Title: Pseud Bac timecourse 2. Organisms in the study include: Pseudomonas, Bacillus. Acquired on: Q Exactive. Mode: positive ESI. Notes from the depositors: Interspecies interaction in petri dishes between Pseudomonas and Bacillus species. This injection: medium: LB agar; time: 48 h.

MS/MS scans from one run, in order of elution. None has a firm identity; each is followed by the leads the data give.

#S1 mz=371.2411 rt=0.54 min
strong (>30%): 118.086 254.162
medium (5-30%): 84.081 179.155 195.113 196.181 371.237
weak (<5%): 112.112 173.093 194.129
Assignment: Small ions: 118.086 C5H12NO2+, 84.081 C5H10N+.

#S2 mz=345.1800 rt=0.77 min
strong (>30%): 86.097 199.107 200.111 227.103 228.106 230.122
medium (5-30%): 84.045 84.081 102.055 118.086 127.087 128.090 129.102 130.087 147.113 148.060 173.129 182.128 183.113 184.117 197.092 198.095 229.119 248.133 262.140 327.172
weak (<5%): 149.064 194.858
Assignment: Small ions: 173.129 C8H17N2O2+, 147.113 C6H15N2O2+, 130.087 C6H12NO2+, 129.102 C6H13N2O+, 127.087 C6H11N2O+, 118.086 C5H12NO2+, 102.055 C4H8NO2+, 86.097 C5H12N+, 84.081 C5H10N+, 84.045 C4H6NO+.

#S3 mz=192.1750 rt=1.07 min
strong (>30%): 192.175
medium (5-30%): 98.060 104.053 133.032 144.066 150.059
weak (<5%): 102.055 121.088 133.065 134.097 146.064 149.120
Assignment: Unassigned.

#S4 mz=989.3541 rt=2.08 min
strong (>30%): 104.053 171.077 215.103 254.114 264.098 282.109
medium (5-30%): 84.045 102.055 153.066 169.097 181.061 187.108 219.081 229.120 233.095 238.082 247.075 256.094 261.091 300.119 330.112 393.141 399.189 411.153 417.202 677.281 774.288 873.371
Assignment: Small ions: 171.077 C7H11N2O3+, 169.097 C8H13N2O2+, 153.066 C7H9N2O2+, 102.055 C4H8NO2+, 84.045 C4H6NO+.
